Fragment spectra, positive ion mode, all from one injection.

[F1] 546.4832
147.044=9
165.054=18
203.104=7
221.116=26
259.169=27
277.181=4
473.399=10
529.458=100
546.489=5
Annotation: The ion is C35H64NO3+. Retention 8.4 min.

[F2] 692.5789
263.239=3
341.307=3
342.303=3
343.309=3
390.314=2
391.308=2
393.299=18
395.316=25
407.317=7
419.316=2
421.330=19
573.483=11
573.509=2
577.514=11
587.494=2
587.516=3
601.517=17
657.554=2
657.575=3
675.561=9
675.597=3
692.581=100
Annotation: Ion formula probably C42H78NO6+. Retention 8.4 min.
Assigned peaks: 263.239 = C18H31O+; 341.307 = C21H41O3+; 391.308 = C21H43O6+; 393.299 = C24H41O4+; 395.316 = C24H43O4+; 407.317 = C25H43O4+; 419.316 = C26H43O4+; 421.330 = C26H45O4+; 573.509 = C34H69O6+ loss of C8H9N; 601.517 = C39H69O4+ loss of C3H9NO2; 675.561 = C42H75O6+ loss of NH3; 692.581 = C42H78NO6+ precursor

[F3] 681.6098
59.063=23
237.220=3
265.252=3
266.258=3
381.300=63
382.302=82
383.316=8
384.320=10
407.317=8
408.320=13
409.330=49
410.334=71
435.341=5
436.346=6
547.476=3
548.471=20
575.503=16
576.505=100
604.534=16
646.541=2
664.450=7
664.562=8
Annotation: Ion formula probably C41H81N2O5+. This scan alone may not settle the call. Retention 8.5 min.

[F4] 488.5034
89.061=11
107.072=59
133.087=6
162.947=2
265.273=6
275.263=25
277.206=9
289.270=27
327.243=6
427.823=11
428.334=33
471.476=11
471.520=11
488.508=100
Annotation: By mass alone: 133.087 C6H13O3+, 89.061 C4H9O2+. Often a marker: 89.061 (polyethylene glycol unit); isomers are possible. Retention 8.1 min.

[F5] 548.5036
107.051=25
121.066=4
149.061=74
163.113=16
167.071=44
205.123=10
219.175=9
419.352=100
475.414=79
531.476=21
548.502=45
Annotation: Likely Irganox 1076, CCCCCCCCCCCCCCCCCCOC(=O)CCc1cc(C(C)(C)C)c(O)c(C(C)(C)C)c1 or a close isomer (C35H62O3, [M+NH4]+). Likely class: Fatty Acyls. Retention 8.2 min.
Assigned peaks: 149.061 = C9H9O2+; 163.113 = C11H15O+; 167.071 = C9H11O3+; 205.123 = C13H17O2+; 219.175 = C15H23O+; 419.352 = C27H47O3+ loss of C8H19N; 475.414 = C31H55O3+ loss of C4H11N; 531.476 = C35H63O3+ loss of NH3; 548.502 = C35H66NO3+ precursor
Ranked candidates for C35H62O3 [M+NH4]+: 0.77 Irganox 1076, CCCCCCCCCCCCCCCCCCOC(=O)CCc1cc(C(C)(C)C)c(O)c(C(C)(C)C)c1; 0.03 octadecyl 3-(2,3-ditert-butyl-4-hydroxyphenyl)propanoate, CCCCCCCCCCCCCCCCCCOC(=O)CCc1ccc(O)c(C(C)(C)C)c1C(C)(C)C; 0.20 something else

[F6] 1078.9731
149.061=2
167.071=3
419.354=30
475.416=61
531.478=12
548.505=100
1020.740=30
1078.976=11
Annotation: The ion is C70H128NO6+. This ion alone may not settle the call. Much of the strong signal is not assigned to this ion. Retention 8.3 min.

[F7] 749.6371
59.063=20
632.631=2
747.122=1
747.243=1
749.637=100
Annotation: The ion is C45H85N2O6+. This ion alone may not settle the call. Retention 9.0 min.

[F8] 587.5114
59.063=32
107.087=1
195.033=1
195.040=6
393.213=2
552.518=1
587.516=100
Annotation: Ion formula probably C37H67N2O3+. This ion alone may not settle the call. Retention 8.5 min.

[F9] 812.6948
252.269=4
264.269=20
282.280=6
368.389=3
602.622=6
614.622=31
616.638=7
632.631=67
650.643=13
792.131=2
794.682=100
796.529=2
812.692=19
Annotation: The ion is C48H94NO8+. Likely class: Sphingolipids. Retention 8.4 min.
Assigned peaks: 252.269 = C17H34N+; 264.269 = C18H34N+; 282.280 = C18H36NO+; 602.622 = C41H80NO+; 614.622 = C42H80NO+ loss of C6H14O7; 616.638 = C42H82NO+ loss of C6H12O7; 632.631 = C42H82NO2+ loss of C6H12O6; 650.643 = C42H84NO3+ loss of C6H10O5; 812.692 = C48H94NO8+ precursor

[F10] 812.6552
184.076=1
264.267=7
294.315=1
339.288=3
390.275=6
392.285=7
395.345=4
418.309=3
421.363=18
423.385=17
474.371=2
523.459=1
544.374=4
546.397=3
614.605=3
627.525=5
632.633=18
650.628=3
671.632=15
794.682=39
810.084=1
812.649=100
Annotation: The ion is C47H91NO7P+. Likely class: Glycerophospholipids. Retention 8.7 min.
Assigned peaks: 264.267 = C18H34N+; 339.288 = C21H39O3+; 390.275 = C20H41NO4P+; 423.385 = C27H51O3+; 474.371 = C26H53NO4P+; 544.374 = C29H55NO6P+; 632.633 = C42H82NO2+ loss of C5H9O5P; 650.628 = C45H80NO+ loss of C2H11O6P; 671.632 = C45H83O3+ loss of C2H8NO4P; 812.649 = C47H91NO7P+ precursor

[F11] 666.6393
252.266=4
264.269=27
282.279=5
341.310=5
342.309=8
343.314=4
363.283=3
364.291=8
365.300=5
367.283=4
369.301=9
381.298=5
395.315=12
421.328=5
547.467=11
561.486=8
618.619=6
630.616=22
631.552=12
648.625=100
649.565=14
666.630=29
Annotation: The ion is C42H84NO4+. This scan alone may not settle the call. Retention 8.3 min.

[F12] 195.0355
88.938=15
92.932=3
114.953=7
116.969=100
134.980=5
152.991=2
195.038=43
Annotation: Likely inorganic or metal-containing ion. Retention 8.9 min.

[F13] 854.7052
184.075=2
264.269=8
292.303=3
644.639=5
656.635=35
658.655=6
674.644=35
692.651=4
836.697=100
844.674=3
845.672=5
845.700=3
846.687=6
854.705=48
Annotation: A weak lead: HexCer 44:2;O3, C50H95NO9, [M+H]+. Retention 8.3 min.
Assigned peaks: 264.269 = C18H34N+; 644.639 = C43H82NO2+; 656.635 = C44H82NO2+ loss of C6H14O7; 658.655 = C44H84NO2+ loss of C6H12O7; 674.644 = C44H84NO3+ loss of C6H12O6; 836.697 = C50H94NO8+ loss of H2O; 854.705 = C50H96NO9+ precursor

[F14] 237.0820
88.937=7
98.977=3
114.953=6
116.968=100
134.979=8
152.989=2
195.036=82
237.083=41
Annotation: Probably not a sample metabolite as such: calcium adduct ion, CaC8H21O3S+. Retention 8.9 min.

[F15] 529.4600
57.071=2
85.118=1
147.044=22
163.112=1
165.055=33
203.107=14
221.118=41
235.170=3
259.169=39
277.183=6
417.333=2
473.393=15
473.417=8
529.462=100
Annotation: [M+H]+ of C35H60O3; a weak lead is CCCCCCCCCCCCCCCCCCOC(=O)C=Cc1cc(C(C)(C)C)c(O)c(C(C)(C)C)c1 or something close to it. Retention 8.4 min.
Assigned peaks: 57.071 = C4H9+; 147.044 = C9H7O2+; 165.055 = C9H9O3+; 203.107 = C13H15O2+; 221.118 = C13H17O3+; 235.170 = C15H23O2+; 259.169 = C17H23O2+; 529.462 = C35H61O3+ precursor
Ranked candidates for C35H60O3 [M+H]+: 0.69 CCCCCCCCCCCCCCCCCCOC(=O)C=Cc1cc(C(C)(C)C)c(O)c(C(C)(C)C)c1; 0.31 something else

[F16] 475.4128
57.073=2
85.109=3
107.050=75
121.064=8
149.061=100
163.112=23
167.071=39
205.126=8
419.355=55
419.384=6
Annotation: The ion is C31H55O3+. Likely class: Fatty Acyls. Retention 8.3 min.
Assigned peaks: 107.050 = C7H7O+; 121.064 = C8H9O+; 163.112 = C11H15O+; 167.071 = C9H11O3+; 419.355 = C27H47O3+ loss of C4H8

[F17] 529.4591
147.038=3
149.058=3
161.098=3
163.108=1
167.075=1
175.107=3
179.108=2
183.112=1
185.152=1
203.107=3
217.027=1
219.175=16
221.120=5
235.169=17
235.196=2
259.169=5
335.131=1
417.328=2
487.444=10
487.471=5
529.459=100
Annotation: Ion formula probably C35H61O3+. This scan alone may not settle the call. Retention 9.0 min.
Assigned peaks: 203.107 = C13H15O2+; 219.175 = C15H23O+; 235.169 = C15H23O2+; 259.169 = C17H23O2+; 529.459 = C35H61O3+ precursor
Ranked candidates for C35H60O3 [M+H]+: 0.29 CCCCCCCCCCCCCCCCCCOC(=O)C=Cc1cc(C(C)(C)C)c(O)c(C(C)(C)C)c1; 0.71 something else

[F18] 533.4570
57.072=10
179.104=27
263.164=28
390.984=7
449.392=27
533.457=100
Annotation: Ion formula probably C34H61O4+. This scan alone may not settle the call. Retention 8.1 min.

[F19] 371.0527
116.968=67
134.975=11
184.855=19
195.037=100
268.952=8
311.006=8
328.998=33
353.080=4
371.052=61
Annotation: Likely metal adduct ion. Retention 8.6 min.

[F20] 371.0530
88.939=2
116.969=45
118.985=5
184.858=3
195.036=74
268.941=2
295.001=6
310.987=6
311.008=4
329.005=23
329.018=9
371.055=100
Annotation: Likely metal adduct ion. Retention 9.0 min.

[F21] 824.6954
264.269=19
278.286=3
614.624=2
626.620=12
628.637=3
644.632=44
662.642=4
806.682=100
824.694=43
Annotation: The ion is C49H94NO8+. Retention 8.2 min.

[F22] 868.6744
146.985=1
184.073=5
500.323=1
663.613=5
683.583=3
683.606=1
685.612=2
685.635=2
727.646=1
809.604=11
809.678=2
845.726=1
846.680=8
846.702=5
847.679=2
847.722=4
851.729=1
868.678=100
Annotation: Ion formula probably C48H96NNaO8P+. This ion alone may not settle the call. Retention 8.7 min.

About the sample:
Run type: pooled QC
Method: positive ion mode
Project: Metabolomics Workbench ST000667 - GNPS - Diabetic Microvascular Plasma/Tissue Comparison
